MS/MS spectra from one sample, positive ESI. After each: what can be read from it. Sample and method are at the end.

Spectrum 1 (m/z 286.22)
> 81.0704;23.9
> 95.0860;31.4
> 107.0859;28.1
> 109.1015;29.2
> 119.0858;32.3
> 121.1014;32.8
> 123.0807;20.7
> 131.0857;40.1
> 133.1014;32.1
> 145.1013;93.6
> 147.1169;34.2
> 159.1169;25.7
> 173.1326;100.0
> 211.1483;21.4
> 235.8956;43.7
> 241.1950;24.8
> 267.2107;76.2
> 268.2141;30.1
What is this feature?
By mass alone: 109.1015 C8H13+, 95.0860 C7H11+, 81.0704 C6H9+. Elutes at 7.3 min.

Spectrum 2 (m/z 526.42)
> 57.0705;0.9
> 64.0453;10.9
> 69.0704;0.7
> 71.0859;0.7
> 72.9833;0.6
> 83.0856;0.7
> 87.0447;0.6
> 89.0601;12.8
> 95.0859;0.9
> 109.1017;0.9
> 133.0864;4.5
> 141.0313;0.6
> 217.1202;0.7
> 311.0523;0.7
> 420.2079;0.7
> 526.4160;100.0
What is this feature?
By mass alone: 133.0864 C6H13O3+, 109.1017 C8H13+, 95.0859 C7H11+, 89.0601 C4H9O2+, 83.0856 C6H11+, 71.0859 C5H11+, 69.0704 C5H9+. Elutes at 7.5 min.

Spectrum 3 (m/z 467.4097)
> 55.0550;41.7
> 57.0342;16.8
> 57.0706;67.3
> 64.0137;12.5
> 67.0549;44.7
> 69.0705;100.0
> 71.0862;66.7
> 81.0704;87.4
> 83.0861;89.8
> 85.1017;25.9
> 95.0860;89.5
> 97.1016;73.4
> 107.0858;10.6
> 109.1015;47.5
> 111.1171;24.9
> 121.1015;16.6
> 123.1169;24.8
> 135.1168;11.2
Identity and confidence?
By mass alone: 135.1168 C10H15+, 123.1169 C9H15+, 121.1015 C9H13+, 111.1171 C8H15+, 109.1015 C8H13+, 107.0858 C8H11+, 97.1016 C7H13+, 95.0860 C7H11+, 85.1017 C6H13+, 83.0861 C6H11+, 81.0704 C6H9+. Elutes at 7.5 min.

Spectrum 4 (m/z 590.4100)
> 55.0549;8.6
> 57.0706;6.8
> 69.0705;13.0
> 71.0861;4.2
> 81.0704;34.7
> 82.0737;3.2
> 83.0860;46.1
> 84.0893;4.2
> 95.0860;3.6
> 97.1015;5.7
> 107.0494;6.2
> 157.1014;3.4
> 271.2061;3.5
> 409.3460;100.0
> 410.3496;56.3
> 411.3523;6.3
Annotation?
By mass alone: 107.0494 C7H7O+, 97.1015 C7H13+, 83.0860 C6H11+, 81.0704 C6H9+, 69.0705 C5H9+. Elutes at 7.6 min.

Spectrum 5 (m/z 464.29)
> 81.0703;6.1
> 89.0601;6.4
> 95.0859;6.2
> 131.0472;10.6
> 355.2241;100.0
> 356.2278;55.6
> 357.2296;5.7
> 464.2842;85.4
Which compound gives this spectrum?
By mass alone: 95.0859 C7H11+, 89.0601 C4H9O2+, 81.0703 C6H9+. Elutes at 7.7 min.

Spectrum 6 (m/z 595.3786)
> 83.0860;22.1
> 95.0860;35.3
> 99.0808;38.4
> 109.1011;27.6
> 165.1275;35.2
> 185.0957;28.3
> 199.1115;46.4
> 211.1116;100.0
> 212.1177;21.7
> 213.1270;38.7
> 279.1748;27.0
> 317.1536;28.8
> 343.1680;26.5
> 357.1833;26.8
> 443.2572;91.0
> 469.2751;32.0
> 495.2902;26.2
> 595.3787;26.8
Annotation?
By mass alone: 165.1275 C11H17O+, 109.1011 C8H13+, 99.0808 C6H11O+, 95.0860 C7H11+, 83.0860 C6H11+. Elutes at 7.7 min.

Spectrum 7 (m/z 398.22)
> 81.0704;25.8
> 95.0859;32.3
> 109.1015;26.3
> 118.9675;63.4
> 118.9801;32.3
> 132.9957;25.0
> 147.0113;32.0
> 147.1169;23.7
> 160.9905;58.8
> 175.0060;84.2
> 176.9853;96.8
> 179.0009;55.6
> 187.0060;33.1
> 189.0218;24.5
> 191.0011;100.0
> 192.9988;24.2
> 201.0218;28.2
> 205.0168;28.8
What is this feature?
By mass alone: 147.1169 C11H15+, 109.1015 C8H13+, 95.0859 C7H11+, 81.0704 C6H9+. Elutes at 7.8 min.

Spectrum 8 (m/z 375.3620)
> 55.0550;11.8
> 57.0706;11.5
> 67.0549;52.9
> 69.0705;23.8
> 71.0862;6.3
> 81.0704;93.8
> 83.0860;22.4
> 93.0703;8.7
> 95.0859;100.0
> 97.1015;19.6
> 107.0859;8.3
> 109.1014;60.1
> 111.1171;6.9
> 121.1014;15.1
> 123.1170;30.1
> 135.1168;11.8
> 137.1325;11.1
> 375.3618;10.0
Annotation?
By mass alone: 137.1325 C10H17+, 135.1168 C10H15+, 123.1170 C9H15+, 121.1014 C9H13+, 111.1171 C8H15+, 109.1014 C8H13+, 107.0859 C8H11+, 97.1015 C7H13+, 95.0859 C7H11+, 93.0703 C7H9+, 83.0860 C6H11+, 81.0704 C6H9+. Elutes at 7.8 min.

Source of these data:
Organism: Euphorbiaceae
Mass spectrometer: Q-Exactive Plus
Preparation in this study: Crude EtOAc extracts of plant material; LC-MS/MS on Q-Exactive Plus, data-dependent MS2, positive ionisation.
Run details: setting: New Caledonia; extract: ethyl acetate; method: Q-Exactive Plus, ddMS2, positive mode; material: plant crude extract
Title: New Caledonian Euphorbiaceae part2
MassIVE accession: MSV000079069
